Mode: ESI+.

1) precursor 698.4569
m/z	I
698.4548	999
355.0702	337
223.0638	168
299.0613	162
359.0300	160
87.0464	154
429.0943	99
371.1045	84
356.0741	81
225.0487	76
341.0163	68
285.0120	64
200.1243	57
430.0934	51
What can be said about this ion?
Likely siloxane background ion. Observed at 551 s.

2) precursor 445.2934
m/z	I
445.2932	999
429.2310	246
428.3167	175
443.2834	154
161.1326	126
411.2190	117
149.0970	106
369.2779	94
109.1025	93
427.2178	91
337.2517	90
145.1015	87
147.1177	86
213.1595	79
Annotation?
Best ion formula, uncertain: C25H42NaO5+. Another ion of the same compound would help confirm this. Observed at 380 s.

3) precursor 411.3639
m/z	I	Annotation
189.1647	999	C14H21+
203.1792	955	C15H23+
112.9994	916
175.1482	714	C13H19+
135.1173	693	C10H15+
121.1019	690	C9H13+
411.3650	690	precursor
161.1328	663	C12H17+
169.0268	663
109.1025	651
133.1029	635
177.1645	600	C13H21+
95.0867	599
149.1336	540	C11H17+
Which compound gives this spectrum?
C29H47O+; most likely C29H46O as [M+H]+. No structure assigned. Observed at 510 s.
Candidates for C29H46O [M+H]+, with the chance of each: CC1(C)CCC2CCC3(C)C(=CCC4C5(C)CCC(=O)C(C)(C)C5CCC43C)C2C1 29% | CC1CCC2(C)CCC3(C)C(=CCC4C5(C)CCC(=O)C(C)C5CCC43C)C2C1C 3% | not listed 68%

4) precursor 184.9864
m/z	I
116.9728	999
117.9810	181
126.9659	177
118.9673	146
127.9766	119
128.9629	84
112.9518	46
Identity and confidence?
Likely inorganic or metal-containing ion. Observed at 633 s.

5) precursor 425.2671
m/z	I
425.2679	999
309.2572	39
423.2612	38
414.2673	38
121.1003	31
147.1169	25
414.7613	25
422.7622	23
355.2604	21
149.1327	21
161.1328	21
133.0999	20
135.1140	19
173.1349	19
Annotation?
Best ion formula, uncertain: C25H38NaO4+. Observed at 435 s.

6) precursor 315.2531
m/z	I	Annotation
95.0863	999	C7H11+
109.1015	691	C8H13+
121.1018	661	C9H13+ (C9H22O4 lost)
81.0707	529	C6H9+
107.0864	488	C8H11+
231.1332	450
133.1016	422	C10H13+ (C8H22O4 lost)
93.0710	384
135.1178	367	C10H15+ (C8H20O4 lost)
240.1396	356
161.1323	327	C12H17+ (C6H18O4 lost)
147.1160	305
261.2221	301	C18H29O+ (3 H2O lost)
222.1264	285
Which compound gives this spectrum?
C18H35O4+; most likely C18H34O4 as [M+H]+. No structure assigned. Observed at 366 s.
Candidates for C18H34O4 [M+H]+, with the chance of each: 18-hydroxy-(9,10)-epoxy-octadecanoate, O=C(O)CCCCCCCC1OC1CCCCCCCCO 11% | not listed 89%

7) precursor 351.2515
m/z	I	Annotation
351.2526	999	precursor
123.0442	164	C7H7O2+
349.2339	52
124.0479	19
121.1009	15	C9H13+
333.2488	14
305.2476	13
What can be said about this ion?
A weak lead: FA 18:1;O2 methyl ester, C19H36O4, [M+Na]+. Another ion of the same compound would help confirm this. Observed at 416 s.

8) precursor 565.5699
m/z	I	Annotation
282.2797	999	C18H36NO+
310.3122	898	C20H40NO+
299.3072	322	C18H39N2O+
327.3380	254	C20H43N2O+
283.2838	210
309.3259	192	C20H41N2+
311.3119	177
281.2962	162	C18H37N2+
565.5704	107	precursor
226.9520	90
328.3429	67
282.2396	63
300.3113	60
90.9792	58
Identity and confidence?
[M+H]+ of C36H72N2O2; probably N-[2-(hexadecanoylamino)ethyl]octadecanamide, CCCCCCCCCCCCCCCCCC(=O)NCCNC(=O)CCCCCCCCCCCCCCC or a near isomer. Likely class: Fatty Acyls. Observed at 590 s.
Candidates for C36H72N2O2 [M+H]+, with the chance of each: N-[2-(hexadecanoylamino)ethyl]octadecanamide, CCCCCCCCCCCCCCCCCC(=O)NCCNC(=O)CCCCCCCCCCCCCCC 73% | not listed 27%

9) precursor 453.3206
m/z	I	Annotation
453.3207	999	precursor
161.1319	106	C12H17+
115.0371	91	C3H8NaO3+
135.1136	77
121.1013	75	C9H13+
189.1654	73
203.1794	73	C15H23+
187.1458	58
201.1644	56	C15H21+
149.0958	56	C10H13O+
409.3498	45
163.1496	43
133.1022	42	C10H13+
105.0713	40
Annotation?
Tentatively Sorbitan stearate, CCCCCCCCCCCCCCCCCC(=O)OCC(O)C1OCC(O)C1O or a related isomer (C24H46O6, [M+Na]+). A better scan would help confirm this. Observed at 443 s.
Candidates for C24H46O6 [M+Na]+, with the chance of each: Sorbitan stearate, CCCCCCCCCCCCCCCCCC(=O)OCC(O)C1OCC(O)C1O 56% | not listed 44%

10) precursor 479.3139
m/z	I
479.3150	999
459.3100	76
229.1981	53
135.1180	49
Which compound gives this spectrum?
Composition C29H44NaO4+; not identified further. Another ion of the same compound would help confirm this. Observed at 423 s.

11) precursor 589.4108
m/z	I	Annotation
421.3472	999	C30H45O+ (C5H12O6 lost)
439.3588	502	C30H47O2+ (C5H10O5 lost)
422.3503	281
440.3622	224
201.1626	196
245.1902	176	C17H25O+
219.1750	139	C15H23O+
135.1165	129	C10H15+
203.1795	124	C15H23+
149.1337	120	C11H17+
95.0861	118	C7H11+
159.1172	112	C12H15+
217.1600	104	C15H21O+
423.3555	104
Identity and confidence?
C35H57O7+; most likely C35H56O7 as [M+H]+. No structure assigned. Observed at 357 s.

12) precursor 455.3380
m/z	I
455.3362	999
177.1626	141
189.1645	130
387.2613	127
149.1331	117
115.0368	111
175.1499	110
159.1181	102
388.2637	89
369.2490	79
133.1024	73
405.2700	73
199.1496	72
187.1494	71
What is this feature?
Small ions: 149.1331 C11H17+. No confident formula. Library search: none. Observed at 469 s.

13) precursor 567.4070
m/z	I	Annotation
423.3635	999	C30H47O+ (C6H8O4 lost)
203.1809	488
201.1635	442	C15H21+
424.3673	353
215.1796	255	C16H23+
177.1638	213	C13H21+
189.1629	190
217.1952	190	C16H25+
147.1186	146
119.0863	145	C9H11+
161.1320	143	C12H17+
163.1505	142
269.2260	139	C20H29+
229.1956	135	C17H25+
Annotation?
Best ion formula, uncertain: C36H55O5+. Observed at 495 s.
Candidates for C36H56O6 [M+H-H2O]+, with the chance of each: CC1=C(O)C(=O)CC(OC2CC(C)(C)CC3C4=CCC5C6(C)CCC(O)C(C)(CO)C6CCC5(C)C4(C)CCC23C)O1 14% | not listed 86%

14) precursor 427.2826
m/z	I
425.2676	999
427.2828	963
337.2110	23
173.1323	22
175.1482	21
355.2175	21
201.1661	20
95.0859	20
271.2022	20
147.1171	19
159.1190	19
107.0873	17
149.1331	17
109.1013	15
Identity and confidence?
Composition C25H40NaO4+; not identified further. Another ion of the same compound would help confirm this. Observed at 433 s.

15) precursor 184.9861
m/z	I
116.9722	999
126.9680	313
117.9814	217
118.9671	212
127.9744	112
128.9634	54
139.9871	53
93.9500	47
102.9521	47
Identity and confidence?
Likely inorganic or metal-containing ion. Observed at 601 s.

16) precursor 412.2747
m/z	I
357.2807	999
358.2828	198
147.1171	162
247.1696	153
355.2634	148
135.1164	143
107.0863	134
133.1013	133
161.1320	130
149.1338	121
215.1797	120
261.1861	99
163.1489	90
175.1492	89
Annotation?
Small ions: 163.1489 C12H19+, 147.1171 C11H15+, 133.1013 C10H13+, 107.0863 C8H11+. No confident formula. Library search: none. Observed at 391 s.

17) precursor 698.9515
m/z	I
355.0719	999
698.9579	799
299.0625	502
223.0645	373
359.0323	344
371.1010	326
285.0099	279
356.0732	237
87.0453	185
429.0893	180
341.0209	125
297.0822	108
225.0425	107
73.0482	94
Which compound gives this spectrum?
Likely siloxane background ion. Observed at 549 s.

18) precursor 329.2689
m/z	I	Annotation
95.0865	999	C7H11+
109.1013	852	C8H13+
81.0712	799
121.1021	545	C9H13+
135.1167	461	C10H15+ (C9H22O4 lost)
93.0711	453
279.2328	451	C18H31O2+ (CH6O2 lost)
107.0858	388	C8H11+
123.1176	387	C9H15+
261.2216	375	C18H29O+ (CH8O3 lost)
147.1178	364	C11H15+ (C8H22O4 lost)
133.1002	317
161.1330	307	C12H17+ (C7H20O4 lost)
119.0853	293	C9H11+
What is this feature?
A weak lead: FA 18:1;O2 methyl ester, C19H36O4, [M+H]+. Observed at 415 s.

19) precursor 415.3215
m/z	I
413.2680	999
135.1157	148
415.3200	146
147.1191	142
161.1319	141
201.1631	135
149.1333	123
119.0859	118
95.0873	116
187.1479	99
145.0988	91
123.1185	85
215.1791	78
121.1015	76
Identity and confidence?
Composition C27H43O3+; not identified further. A better scan would help confirm this. Much of the strong signal is not assigned to this ion. Observed at 384 s.

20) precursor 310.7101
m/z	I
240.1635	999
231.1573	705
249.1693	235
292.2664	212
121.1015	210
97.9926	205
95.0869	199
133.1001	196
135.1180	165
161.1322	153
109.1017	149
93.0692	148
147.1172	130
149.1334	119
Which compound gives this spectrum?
Small ions: 109.1017 C8H13+. No confident formula. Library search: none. Observed at 472 s.

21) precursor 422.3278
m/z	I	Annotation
309.2592	999	C23H33+ (C2H11NO4 lost)
355.2639	751	C24H35O2+ (CH9NO2 lost)
337.2527	368	C24H33O+ (CH11NO3 lost)
373.2750	323	C24H37O3+ (CH7NO lost)
145.1015	306	C11H13+
310.2608	300
356.2689	255
215.1784	239
369.2788	233	C25H37O2+ (2 H2O + NH3 lost)
149.1332	197	C11H17+
337.2082	183
199.1482	170	C15H19+
213.1630	153
147.1184	150
Annotation?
[M+NH4]+ of C25H40O4; probably methyl (3alpha)-3-hydroxy-12-oxocholan-24-oate, COC(=O)CCC(C)C1CCC2C3CCC4CC(O)CCC4(C)C3CC(=O)C12C or a near isomer. Likely class: Steroids and steroid derivatives. Observed at 427 s.
Candidates for C25H40O4 [M+NH4]+, with the chance of each: methyl (3alpha)-3-hydroxy-12-oxocholan-24-oate, COC(=O)CCC(C)C1CCC2C3CCC4CC(O)CCC4(C)C3CC(=O)C12C 35% | COC1CCC2(C)C(CCC3C2CC(=O)C2(C)C(C(C)CCC(=O)O)CCC32)C1 9% | COC(=O)CCC(C)C1CCC2C3CCC4CCCCC4(C)C3C(O)C(=O)C12C 3% | not listed 53%

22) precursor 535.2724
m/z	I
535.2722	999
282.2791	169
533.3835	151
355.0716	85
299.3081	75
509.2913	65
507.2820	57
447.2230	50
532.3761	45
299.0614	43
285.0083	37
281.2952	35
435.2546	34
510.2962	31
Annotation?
Likely siloxane background ion. A better scan would help confirm this. Observed at 520 s.

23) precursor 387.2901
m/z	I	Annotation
159.1171	999	C12H15+
369.2791	893	C25H37O2+ (H2O lost)
161.1329	836	C12H17+
147.1173	793	C11H15+
133.1014	529	C10H13+
135.1169	517	C10H15+
145.1014	424	C11H13+
213.1640	422	C16H21+ (C9H18O3 lost)
173.1326	406	C13H17+
199.1480	383	C15H19+ (C10H20O3 lost)
119.0858	359	C9H11+
177.1276	329	C12H17O+
185.1326	320	C14H17+
105.0707	310	C8H9+
Best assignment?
[M+H-2H2O]+ of C25H42O5; probably COC(=O)CCC(C)C1CCC2C3C(O)C(O)C4CC(O)CCC4(C)C3CCC12C or a near isomer. Likely class: Steroids and steroid derivatives. Observed at 364 s.
Candidates, with the chance of each: COC(=O)CCC(C)C1CCC2C3C(O)C(O)C4CC(O)CCC4(C)C3CCC12C as [M+H-2H2O]+ 23% | COC(=O)CCC(C)C1CCC2C3C(O)CC4(O)CC(O)CCC4(C)C3CCC12C as [M+H-2H2O]+ 8% | COC(=O)CCC(C)C1CCC2C3CC(=O)C4CC(O)CCC4(C)C3CCC12C as [M+H-H2O]+ 4% | not listed 65%

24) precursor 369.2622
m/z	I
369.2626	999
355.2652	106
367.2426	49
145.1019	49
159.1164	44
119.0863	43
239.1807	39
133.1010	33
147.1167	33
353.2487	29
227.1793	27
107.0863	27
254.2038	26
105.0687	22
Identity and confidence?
Small ions: 147.1167 C11H15+, 145.1019 C11H13+, 133.1010 C10H13+, 119.0863 C9H11+, 107.0863 C8H11+. No confident formula. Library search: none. Observed at 351 s.

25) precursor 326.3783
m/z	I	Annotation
326.3803	999	precursor
186.2218	340	C12H28N+ (C10H20 lost)
184.2071	54	C12H26N+ (C10H22 lost)
Identity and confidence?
[M]+ of C22H48N; probably Didecyl-dimethylammonium, CCCCCCCCCC[N+](C)(C)CCCCCCCCCC or a near isomer. Likely class: Organonitrogen compounds. A better scan would help confirm this. Observed at 487 s.
Candidates for C22H48N [M]+, with the chance of each: Didecyl-dimethylammonium, CCCCCCCCCC[N+](C)(C)CCCCCCCCCC 90% | not listed 10%

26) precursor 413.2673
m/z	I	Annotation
413.2674	999
395.2947	134
147.1179	111	C11H15+
159.1158	105
157.1014	103	C12H13+
145.1017	89	C11H13+
197.1326	79	C15H17+
211.1474	72
105.0697	62	C8H9+
171.1176	61	C13H15+
396.2992	61
213.1638	61	C16H21+
95.0888	60
351.0871	60
Identity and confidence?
Best ion formula, uncertain: C24H38NaO4+. Observed at 360 s.

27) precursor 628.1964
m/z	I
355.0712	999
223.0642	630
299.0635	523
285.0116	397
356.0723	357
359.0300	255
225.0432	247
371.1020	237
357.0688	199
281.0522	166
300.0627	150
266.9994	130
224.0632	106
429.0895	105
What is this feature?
No confident formula. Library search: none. Observed at 532 s.

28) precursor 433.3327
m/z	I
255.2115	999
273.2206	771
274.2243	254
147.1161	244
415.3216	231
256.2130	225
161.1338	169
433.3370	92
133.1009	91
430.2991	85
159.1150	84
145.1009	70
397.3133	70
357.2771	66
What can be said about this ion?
Losses from the precursor: H2O to 415.3216. Ranked ion formulas (unconfirmed): C27H45O4+ (score 0.94, explains 45%). Assuming C27H45O4+: fragment formulas: 415.3216 C27H43O3+, 273.2206 C19H29O+, 255.2115 C19H27+, 145.1009 C11H13+, 133.1009 C10H13+. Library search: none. Observed at 461 s.

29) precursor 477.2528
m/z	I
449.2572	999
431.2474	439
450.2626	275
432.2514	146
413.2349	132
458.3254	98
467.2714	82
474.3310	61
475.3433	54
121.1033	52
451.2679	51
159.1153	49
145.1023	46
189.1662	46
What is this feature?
Losses from the precursor: CO to 449.2572, CH2O2 to 431.2474. No confident formula. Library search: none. Observed at 355 s.

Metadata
Sample origin: Mus musculus
Mass spectrometer: maXis
Preparation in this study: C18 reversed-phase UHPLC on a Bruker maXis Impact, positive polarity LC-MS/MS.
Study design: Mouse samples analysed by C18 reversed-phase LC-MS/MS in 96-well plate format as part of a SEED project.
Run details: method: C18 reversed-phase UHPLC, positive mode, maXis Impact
Title: SEED - select analysis files
Keywords: SEED
MassIVE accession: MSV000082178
